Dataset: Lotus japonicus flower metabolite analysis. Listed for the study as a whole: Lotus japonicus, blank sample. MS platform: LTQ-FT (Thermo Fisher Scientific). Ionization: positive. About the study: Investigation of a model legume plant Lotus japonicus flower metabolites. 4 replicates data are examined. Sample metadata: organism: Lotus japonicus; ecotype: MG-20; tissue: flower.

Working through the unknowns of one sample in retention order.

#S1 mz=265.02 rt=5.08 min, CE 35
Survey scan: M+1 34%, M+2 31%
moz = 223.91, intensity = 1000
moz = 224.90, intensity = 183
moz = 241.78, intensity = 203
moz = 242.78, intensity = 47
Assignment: Likely inorganic or metal-containing ion. Confidence 0.65.

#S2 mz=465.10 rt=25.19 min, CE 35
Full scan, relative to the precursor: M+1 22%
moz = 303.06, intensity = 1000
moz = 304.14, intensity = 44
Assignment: Tentative composition C21H21O12+. May be an in-source fragment. Confidence 0.57.

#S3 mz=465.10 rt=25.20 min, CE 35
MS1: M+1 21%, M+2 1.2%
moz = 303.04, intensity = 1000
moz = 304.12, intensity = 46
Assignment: Tentative composition C21H21O12+. May be an in-source fragment.

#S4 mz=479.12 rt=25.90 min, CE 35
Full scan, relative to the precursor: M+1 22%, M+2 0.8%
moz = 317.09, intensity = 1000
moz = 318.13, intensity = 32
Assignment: Composition C22H23O12+; not identified further. Confidence 0.95.

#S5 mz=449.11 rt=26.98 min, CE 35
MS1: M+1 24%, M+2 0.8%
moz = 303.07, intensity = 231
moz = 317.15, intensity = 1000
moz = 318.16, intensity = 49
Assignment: Tentative composition C21H21O11+. A better scan would help confirm this.

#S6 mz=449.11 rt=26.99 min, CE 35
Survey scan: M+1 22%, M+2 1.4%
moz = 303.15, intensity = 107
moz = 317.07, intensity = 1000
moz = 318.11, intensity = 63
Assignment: Tentative composition C21H21O11+. Confidence 0.56.
Structure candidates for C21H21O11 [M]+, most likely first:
- 26% COc1cc(-c2[o+]c3cc(O)cc(O)c3cc2OC2OCC(O)C(O)C2O)cc(O)c1O
- 74% something else

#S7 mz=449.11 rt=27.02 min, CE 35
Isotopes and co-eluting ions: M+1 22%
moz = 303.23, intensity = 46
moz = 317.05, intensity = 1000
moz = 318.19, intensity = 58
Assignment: Tentative composition C21H21O11+. A better scan would help confirm this.

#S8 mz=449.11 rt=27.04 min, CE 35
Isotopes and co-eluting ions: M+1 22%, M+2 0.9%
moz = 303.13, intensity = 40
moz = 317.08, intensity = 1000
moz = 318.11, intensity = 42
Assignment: Tentative composition C21H21O11+. A better scan would help confirm this.

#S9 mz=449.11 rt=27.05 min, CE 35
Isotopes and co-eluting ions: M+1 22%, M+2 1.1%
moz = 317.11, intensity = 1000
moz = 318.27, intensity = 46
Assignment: Tentative composition C21H21O11+. A better scan would help confirm this.

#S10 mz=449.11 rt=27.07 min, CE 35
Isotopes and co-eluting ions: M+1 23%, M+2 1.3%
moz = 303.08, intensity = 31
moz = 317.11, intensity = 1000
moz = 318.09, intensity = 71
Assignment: Tentative composition C21H21O11+. A better scan would help confirm this.

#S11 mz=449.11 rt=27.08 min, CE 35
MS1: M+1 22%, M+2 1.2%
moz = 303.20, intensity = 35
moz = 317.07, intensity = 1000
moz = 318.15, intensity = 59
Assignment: Tentative composition C21H21O11+. A better scan would help confirm this.

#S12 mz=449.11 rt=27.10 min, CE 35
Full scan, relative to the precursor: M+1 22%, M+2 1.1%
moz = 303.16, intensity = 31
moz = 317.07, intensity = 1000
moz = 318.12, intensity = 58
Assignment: Tentative composition C21H21O11+. A better scan would help confirm this.

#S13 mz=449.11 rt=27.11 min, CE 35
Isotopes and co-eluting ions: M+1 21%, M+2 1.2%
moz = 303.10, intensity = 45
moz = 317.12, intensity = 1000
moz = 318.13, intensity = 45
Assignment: Tentative composition C21H21O11+. A better scan would help confirm this.

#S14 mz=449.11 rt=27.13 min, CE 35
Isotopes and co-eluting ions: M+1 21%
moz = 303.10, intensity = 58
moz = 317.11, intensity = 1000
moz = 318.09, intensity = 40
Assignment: Tentative composition C21H21O11+. A better scan would help confirm this.

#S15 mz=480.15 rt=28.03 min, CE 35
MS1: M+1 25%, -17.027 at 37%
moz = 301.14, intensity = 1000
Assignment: Tentative composition C22H26NO11+. A better scan would help confirm this. Confidence 0.71.

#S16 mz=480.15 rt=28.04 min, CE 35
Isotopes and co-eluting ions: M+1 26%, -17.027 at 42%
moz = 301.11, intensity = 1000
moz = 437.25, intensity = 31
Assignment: Tentative composition C22H26NO11+. A better scan would help confirm this. Confidence 0.71.

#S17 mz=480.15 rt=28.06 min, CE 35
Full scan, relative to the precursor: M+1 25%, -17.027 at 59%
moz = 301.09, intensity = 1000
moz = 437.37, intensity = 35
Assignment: Tentative composition C22H26NO11+. A better scan would help confirm this. Confidence 0.71.

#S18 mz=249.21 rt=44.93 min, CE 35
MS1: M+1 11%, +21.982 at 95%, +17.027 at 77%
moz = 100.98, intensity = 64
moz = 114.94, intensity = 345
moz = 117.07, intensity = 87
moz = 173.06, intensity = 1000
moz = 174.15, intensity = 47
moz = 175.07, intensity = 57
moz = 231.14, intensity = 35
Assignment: Likely inorganic or metal-containing ion. A better scan would help confirm this. Confidence 0.78.
